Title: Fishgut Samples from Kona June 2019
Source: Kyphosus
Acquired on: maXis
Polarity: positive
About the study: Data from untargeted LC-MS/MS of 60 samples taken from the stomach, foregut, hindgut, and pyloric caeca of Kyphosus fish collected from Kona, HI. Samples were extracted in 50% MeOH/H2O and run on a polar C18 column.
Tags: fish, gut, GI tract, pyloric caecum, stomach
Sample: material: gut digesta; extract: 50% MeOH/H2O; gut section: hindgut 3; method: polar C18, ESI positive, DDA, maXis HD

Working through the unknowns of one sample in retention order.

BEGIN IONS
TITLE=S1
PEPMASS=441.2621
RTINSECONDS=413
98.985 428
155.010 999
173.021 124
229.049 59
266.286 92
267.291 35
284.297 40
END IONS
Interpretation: A weak lead: LPG O-14:1, C20H41O8P, [M+H]+.
Peaks: 98.985 H4O4P+; 155.010 C3H8O5P+; 173.021 C3H10O6P+

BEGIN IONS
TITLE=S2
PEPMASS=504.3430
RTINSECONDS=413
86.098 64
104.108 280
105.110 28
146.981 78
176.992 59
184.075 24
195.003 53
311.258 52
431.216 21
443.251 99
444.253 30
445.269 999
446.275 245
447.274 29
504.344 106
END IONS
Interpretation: A weak lead: LPC O-16:0, C24H52NO6P, [M+Na]+.
Peaks: 86.098 C5H12N+; 104.108 C5H14NO+; 146.981 C2H5NaO4P+; 176.992 C3H7NaO5P+; 195.003 C3H9NaO6P+; 311.258 C19H35O3+ loss of C5H17NNaO3P; 445.269 C21H43NaO6P+ loss of C3H9N; 504.344 precursor

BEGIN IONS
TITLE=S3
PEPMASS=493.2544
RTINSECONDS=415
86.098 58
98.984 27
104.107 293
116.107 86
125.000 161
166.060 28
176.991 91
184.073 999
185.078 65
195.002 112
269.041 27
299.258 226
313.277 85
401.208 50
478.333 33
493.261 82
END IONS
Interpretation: Small ions: 116.107 C6H14NO+, 104.107 C5H14NO+. Possible markers: 104.107 (choline). No confident formula. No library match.

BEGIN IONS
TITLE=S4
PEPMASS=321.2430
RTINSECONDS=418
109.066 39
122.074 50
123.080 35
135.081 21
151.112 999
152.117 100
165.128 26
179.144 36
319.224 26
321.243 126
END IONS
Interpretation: Tentatively 11-(3,4-dimethyl-5-propylfuran-2-yl)undec-10-enoic acid, CCCc1oc(C=CCCCCCCCCC(=O)O)c(C)c1C or a related isomer (C20H32O3, [M+H]+).
Chance of each structure for C20H32O3 [M+H]+: 11-(3,4-dimethyl-5-propylfuran-2-yl)undec-10-enoic acid, CCCc1oc(C=CCCCCCCCCC(=O)O)c(C)c1C 0.61; something else 0.39
Peaks: 151.112 C10H15O+ loss of C10H18O2; 321.243 precursor

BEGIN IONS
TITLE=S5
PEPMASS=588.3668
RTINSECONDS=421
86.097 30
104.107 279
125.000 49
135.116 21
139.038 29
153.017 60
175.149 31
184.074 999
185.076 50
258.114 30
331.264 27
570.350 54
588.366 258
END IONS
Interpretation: C30H55NO8P+; most likely C30H54NO8P as [M+H]+. No structure assigned.
Peaks: 104.107 C5H14NO+; 125.000 C2H6O4P+; 184.074 C5H15NO4P+; 588.366 precursor

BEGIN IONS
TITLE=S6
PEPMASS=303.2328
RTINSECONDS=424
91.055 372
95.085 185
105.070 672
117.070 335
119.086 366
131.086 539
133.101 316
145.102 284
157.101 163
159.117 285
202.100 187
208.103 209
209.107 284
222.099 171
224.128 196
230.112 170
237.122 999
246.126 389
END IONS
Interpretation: Ion formula C20H31O2+; adduct and structure open.
Peaks: 91.055 C7H7+; 95.085 C7H11+; 105.070 C8H9+ loss of C12H22O2; 117.070 C9H9+ loss of C11H22O2; 119.086 C9H11+ loss of C11H20O2; 131.086 C10H11+ loss of C10H20O2; 133.101 C10H13+ loss of C10H18O2; 145.102 C11H13+ loss of C9H18O2; 157.101 C12H13+ loss of C8H18O2; 159.117 C12H15+ loss of C8H16O2

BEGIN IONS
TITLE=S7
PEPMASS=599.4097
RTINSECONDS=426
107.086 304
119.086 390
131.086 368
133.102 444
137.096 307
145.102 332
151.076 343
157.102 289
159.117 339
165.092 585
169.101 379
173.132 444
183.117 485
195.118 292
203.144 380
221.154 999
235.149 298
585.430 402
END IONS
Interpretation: Best ion formula, uncertain: C40H55O4+.
Peaks: 107.086 C8H11+; 119.086 C9H11+; 131.086 C10H11+; 133.102 C10H13+; 137.096 C9H13O+; 145.102 C11H13+; 151.076 C9H11O2+; 157.102 C12H13+; 159.117 C12H15+; 165.092 C10H13O2+; 169.101 C13H13+; 173.132 C13H17+; 183.117 C14H15+; 195.118 C15H15+; 203.144 C14H19O+; 221.154 C14H21O2+; 235.149 C18H19+

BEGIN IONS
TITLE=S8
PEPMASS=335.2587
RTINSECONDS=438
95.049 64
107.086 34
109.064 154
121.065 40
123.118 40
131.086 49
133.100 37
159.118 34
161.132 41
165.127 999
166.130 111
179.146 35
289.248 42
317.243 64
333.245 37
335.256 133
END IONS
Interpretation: Best ion formula, uncertain: C21H35O3+. The call may need more than this one scan.
Peaks: 95.049 C6H7O+; 109.064 C7H9O+; 131.086 C10H11+; 161.132 C12H17+ loss of C9H18O3; 165.127 C11H17O+ loss of C10H18O2; 335.256 precursor

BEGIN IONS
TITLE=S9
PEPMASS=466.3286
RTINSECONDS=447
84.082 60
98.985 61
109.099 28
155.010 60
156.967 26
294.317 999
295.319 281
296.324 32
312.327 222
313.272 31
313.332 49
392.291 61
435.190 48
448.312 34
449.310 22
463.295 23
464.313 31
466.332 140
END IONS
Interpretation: Best ion formula, uncertain: C23H49NO6P+. A better scan would help confirm this.
Peaks: 155.010 C3H8O5P+; 294.317 C20H40N+ loss of C3H9O6P; 312.327 C20H42NO+ loss of C3H7O5P; 466.332 precursor

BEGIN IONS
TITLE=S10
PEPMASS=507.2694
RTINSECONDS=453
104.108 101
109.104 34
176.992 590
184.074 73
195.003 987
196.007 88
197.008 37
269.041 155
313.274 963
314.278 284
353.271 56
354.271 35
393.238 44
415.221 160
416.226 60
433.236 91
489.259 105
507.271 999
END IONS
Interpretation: Probably LPG 16:0, C22H45O9P, as [M+Na]+.
Peaks: 176.992 C3H7NaO5P+; 195.003 C3H9NaO6P+; 269.041 C6H15NaO8P+; 313.274 C19H37O3+ loss of C3H8NaO6P; 393.238 C17H39NaO6P+ loss of C5H6O3; 415.221 C19H37NaO6P+ loss of C3H8O3; 433.236 C21H38O7P+ loss of CH7NaO2; 489.259 C22H43NaO8P+ loss of H2O; 507.271 precursor

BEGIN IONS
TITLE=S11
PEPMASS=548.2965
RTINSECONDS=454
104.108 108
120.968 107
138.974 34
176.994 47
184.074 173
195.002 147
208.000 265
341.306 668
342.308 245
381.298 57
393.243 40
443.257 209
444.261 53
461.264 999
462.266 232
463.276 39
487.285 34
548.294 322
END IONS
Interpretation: A weak lead: LPS 18:0, C24H48NO9P, [M+Na]+.
Peaks: 104.108 C5H14NO+; 341.306 C21H41O3+; 381.298 C21H42NaO4+ loss of C3H6NO5P; 443.257 C23H40O6P+ loss of CH8NNaO3; 461.264 C21H43NaO7P+ loss of C3H5NO2; 548.294 precursor

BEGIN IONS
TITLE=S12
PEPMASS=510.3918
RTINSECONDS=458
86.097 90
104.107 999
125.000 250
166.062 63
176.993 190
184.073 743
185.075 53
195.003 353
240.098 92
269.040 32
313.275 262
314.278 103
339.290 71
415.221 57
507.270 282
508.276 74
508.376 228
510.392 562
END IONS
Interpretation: A weak lead: LPC O-18:0, C26H56NO6P, [M+H]+.
Peaks: 86.097 C5H12N+; 104.107 C5H14NO+; 125.000 C2H6O4P+; 166.062 C5H13NO3P+; 184.073 C5H15NO4P+; 313.275 C19H37O3+ loss of C7H20NO3P; 510.392 precursor

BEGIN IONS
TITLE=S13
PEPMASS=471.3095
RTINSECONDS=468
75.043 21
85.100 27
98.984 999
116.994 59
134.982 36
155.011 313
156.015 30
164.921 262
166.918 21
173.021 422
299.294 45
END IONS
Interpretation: A weak lead: LPG O-16:0, C22H47O8P, [M+H]+.
Peaks: 98.984 H4O4P+; 155.011 C3H8O5P+; 173.021 C3H10O6P+; 299.294 C19H39O2+ loss of C3H9O6P

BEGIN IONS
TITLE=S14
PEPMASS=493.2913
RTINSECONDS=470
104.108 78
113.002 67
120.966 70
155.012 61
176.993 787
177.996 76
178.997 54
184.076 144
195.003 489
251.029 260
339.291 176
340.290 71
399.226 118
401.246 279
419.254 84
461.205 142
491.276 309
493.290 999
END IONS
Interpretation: A weak lead: LPG O-16:0, C22H47O8P, [M+Na]+.
Peaks: 176.993 C3H7NaO5P+; 195.003 C3H9NaO6P+; 251.029 C6H13NaO7P+; 339.291 C21H39O3+ loss of CH8NaO5P; 401.246 C21H38O5P+ loss of CH9NaO3; 419.254 C19H41NaO6P+ loss of C3H6O2; 493.290 precursor

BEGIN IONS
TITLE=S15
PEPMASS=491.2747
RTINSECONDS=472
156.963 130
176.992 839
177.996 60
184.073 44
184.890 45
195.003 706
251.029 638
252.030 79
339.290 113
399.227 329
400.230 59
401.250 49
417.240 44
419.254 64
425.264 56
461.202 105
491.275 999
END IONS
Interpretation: A weak lead: LPG O-16:1, C22H45O8P, [M+Na]+.
Peaks: 176.992 C3H7NaO5P+; 195.003 C3H9NaO6P+; 251.029 C6H13NaO7P+; 339.290 C21H39O3+ loss of CH6NaO5P; 399.227 C19H37NaO5P+ loss of C3H8O3; 417.240 C21H38O6P+ loss of CH7NaO2; 419.254 C19H41NaO6P+ loss of C3H4O2; 491.275 precursor
